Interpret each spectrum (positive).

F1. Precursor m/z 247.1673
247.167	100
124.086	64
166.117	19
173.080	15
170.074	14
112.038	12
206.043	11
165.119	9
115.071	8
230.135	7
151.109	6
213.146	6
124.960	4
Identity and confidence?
Ion formula C12H19N6+; adduct and structure open. A better scan would help confirm this. Retention 7.9 min.

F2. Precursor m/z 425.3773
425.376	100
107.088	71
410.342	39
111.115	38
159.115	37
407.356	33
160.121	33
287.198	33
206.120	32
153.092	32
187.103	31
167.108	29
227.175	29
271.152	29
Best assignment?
Best ion formula, uncertain: C30H49O+. Much of the strong signal is not assigned to this ion. Retention 7.9 min.

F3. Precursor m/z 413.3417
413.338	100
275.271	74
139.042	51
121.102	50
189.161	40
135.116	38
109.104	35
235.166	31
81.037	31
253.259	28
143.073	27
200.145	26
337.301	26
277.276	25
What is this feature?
Best ion formula, uncertain: C28H45O2+. Much of the strong signal is not assigned to this ion. Retention 8.0 min.

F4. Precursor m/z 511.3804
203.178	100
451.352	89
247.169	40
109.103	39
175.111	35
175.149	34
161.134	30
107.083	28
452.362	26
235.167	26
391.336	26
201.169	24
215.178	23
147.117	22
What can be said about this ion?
Ion formula C33H51O4+; adduct and structure open. A better scan would help confirm this. Retention 8.1 min.

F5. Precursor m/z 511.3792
203.179	100	C15H23+
451.353	77	C31H47O2+ (C2H4O2 lost)
263.203	46
175.149	44
189.164	42	C14H21+
191.183	32
201.163	31	C15H21+
511.374	30	C33H51O4+ (precursor)
202.173	26
235.171	25
204.187	24
452.356	23
215.181	21
195.138	18	C12H19O2+
What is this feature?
Best ion formula, uncertain: C33H51O4+. (p = 0.84). Retention 8.1 min.

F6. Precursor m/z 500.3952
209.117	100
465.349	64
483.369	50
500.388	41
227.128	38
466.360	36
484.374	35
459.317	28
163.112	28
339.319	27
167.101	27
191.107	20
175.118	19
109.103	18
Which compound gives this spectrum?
Best ion formula, uncertain: C28H54NO6+. Retention 8.1 min.

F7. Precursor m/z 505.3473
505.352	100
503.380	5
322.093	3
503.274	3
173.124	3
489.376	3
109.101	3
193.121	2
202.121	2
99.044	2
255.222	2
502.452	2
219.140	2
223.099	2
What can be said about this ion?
Best ion formula, uncertain: C30H49O6+. A better scan would help confirm this. Retention 8.2 min.

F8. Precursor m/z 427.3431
143.071	100	C7H11O3+
125.060	91	C7H9O2+
427.344	77	C25H47O5+ (precursor)
267.267	68	C18H35O+
97.063	43	C6H9O+
268.275	26
409.326	20
410.338	20
111.118	19	C8H15+
161.130	19
109.103	18
81.072	18
393.299	17	C24H41O4+ (CH6O lost)
384.969	15
Which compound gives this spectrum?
Best ion formula, uncertain: C25H47O5+. A better scan would help confirm this. (p = 0.80). Retention 8.3 min.

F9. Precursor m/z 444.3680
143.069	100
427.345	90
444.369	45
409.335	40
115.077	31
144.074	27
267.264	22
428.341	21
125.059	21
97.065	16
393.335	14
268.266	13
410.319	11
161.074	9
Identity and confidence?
Best ion formula, uncertain: C25H50NO5+. Retention 8.3 min.

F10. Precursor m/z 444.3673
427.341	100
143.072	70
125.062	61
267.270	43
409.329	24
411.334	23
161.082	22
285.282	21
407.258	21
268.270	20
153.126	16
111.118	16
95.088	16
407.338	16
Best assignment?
Best ion formula, uncertain: C25H50NO5+. Retention 8.3 min.

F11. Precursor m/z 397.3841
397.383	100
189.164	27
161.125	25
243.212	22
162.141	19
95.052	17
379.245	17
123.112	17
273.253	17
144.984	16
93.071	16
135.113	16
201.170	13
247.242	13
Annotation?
Ion formula C29H49+; adduct and structure open. A better scan would help confirm this. Much of the strong signal is not assigned to this ion. Retention 8.3 min.

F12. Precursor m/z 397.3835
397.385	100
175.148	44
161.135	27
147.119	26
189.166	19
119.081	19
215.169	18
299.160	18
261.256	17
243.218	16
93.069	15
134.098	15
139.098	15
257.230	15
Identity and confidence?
Ion formula C29H49+; adduct and structure open. A better scan would help confirm this. Much of the strong signal is not assigned to this ion. Retention 8.3 min.

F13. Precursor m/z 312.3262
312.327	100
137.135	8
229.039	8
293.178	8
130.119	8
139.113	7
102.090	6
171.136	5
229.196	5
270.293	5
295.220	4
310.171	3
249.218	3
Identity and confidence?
Best ion formula, uncertain: C20H42NO+. A better scan would help confirm this. Retention 8.4 min.

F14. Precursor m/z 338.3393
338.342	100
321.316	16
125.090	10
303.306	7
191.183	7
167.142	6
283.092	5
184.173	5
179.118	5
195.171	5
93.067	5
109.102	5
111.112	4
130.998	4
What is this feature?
Best ion formula, uncertain: C22H44NO+. Retention 8.4 min.

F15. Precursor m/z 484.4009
211.133	100	C12H19O3+
193.124	17
212.134	10
175.112	10	C12H15O+
113.060	6	C6H9O2+
194.125	5
101.061	4
209.111	3
133.101	3
195.137	3
99.044	3
147.120	3
95.083	3
What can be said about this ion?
Ion C28H54NO5+, likely [M+NH4]+ of C28H50O5; structure open. (p = 0.83). Retention 8.4 min.

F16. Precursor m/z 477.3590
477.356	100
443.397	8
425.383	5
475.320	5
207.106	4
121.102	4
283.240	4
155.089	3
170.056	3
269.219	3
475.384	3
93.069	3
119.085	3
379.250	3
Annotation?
Low-mass fragments fit 121.102 C9H13+. Retention 8.4 min.

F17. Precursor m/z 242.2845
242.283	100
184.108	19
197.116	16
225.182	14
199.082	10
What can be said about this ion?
Best ion formula, uncertain: C16H36N+. Retention 8.4 min.

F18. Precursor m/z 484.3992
211.134	100	C12H19O3+
193.126	25
212.136	17
133.100	11	C10H13+
175.114	10
99.043	7	C5H7O2+
469.387	6
113.059	6	C6H9O2+
101.059	6	C5H9O2+
129.054	5	C6H9O3+
213.150	4
105.070	4
177.098	4
484.401	4	C28H54NO5+ (precursor)
Best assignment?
Ion C28H54NO5+, likely [M+NH4]+ of C28H50O5; structure open. (p = 0.81). Retention 8.4 min.

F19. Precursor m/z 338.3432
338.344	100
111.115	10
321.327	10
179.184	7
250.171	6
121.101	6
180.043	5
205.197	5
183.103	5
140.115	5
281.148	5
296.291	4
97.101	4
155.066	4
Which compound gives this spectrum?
Ion formula C22H44NO+; adduct and structure open. A better scan would help confirm this. Retention 8.5 min.

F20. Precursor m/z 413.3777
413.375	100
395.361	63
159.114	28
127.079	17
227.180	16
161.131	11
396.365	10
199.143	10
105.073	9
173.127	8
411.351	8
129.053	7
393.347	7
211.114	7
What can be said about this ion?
Best ion formula, uncertain: C29H49O+. Retention 8.5 min.

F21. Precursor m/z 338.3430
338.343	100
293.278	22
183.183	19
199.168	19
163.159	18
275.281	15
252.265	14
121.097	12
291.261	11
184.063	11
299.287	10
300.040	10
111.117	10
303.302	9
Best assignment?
Ion formula C22H44NO+; adduct and structure open. A better scan would help confirm this. Much of the strong signal is not assigned to this ion. Retention 8.5 min.

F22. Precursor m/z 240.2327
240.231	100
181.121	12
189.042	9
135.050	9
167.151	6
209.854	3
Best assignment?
Best ion formula, uncertain: C15H30NO+. A better scan would help confirm this. Retention 8.5 min.

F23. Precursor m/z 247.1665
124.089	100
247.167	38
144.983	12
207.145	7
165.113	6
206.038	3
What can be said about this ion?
Ion formula C12H19N6+; adduct and structure open. A better scan would help confirm this. Much of the strong signal is not assigned to this ion. Retention 8.5 min.

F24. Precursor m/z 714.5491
262.251	100	C18H32N+
696.529	42
534.480	41
263.255	30
280.262	22	C18H34NO+
697.535	16
535.487	14	C38H63O+
516.478	12	C34H62NO2+
250.249	12
264.269	8	C18H34N+
233.224	8
552.484	8
504.472	7
245.224	7	C18H29+
Identity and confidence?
A weak lead: HexCer 34:2;O3, C40H75NO9, [M+H]+. (p = 0.55). Retention 8.6 min.

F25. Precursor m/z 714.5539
262.253	100	C18H32N+
696.542	72	C40H74NO8+ (H2O lost)
263.258	37
534.488	30	C34H64NO3+
697.545	27
280.263	18	C18H34NO+
535.490	14
516.483	14
250.252	12	C17H32N+
272.259	9	C16H34NO2+
243.123	7	C12H19O5+
111.078	6
264.269	6	C18H34N+
698.545	5
Annotation?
A weak lead: HexCer 34:2;O3, C40H75NO9, [M+H]+. (p = 0.59). Retention 8.6 min.

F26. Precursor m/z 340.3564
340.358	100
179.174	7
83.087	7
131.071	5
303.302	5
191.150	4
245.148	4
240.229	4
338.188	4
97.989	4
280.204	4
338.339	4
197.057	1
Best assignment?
Best ion formula, uncertain: C22H46NO+. A better scan would help confirm this. Retention 8.6 min.

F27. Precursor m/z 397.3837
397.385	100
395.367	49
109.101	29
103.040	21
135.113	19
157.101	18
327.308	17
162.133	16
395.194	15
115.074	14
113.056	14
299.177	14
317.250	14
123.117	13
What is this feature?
Best ion formula, uncertain: C29H49+. A better scan would help confirm this. Retention 8.7 min.

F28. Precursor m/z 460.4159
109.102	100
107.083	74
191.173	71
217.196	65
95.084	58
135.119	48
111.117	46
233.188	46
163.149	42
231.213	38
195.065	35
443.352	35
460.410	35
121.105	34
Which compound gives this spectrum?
Best ion formula, uncertain: C30H54NO2+. This ion alone may not settle the call. Much of the strong signal is not assigned to this ion. Retention 8.7 min.

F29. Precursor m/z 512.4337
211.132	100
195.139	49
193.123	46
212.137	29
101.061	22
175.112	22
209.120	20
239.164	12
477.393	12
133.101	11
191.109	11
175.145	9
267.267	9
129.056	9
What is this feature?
Low-mass fragments fit 133.101 C10H13+. Retention 8.8 min.

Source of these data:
MS platform: maXis
This injection: run type: blank
Study: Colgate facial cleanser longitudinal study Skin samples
Tags: Facial cleanser, skin, temporal
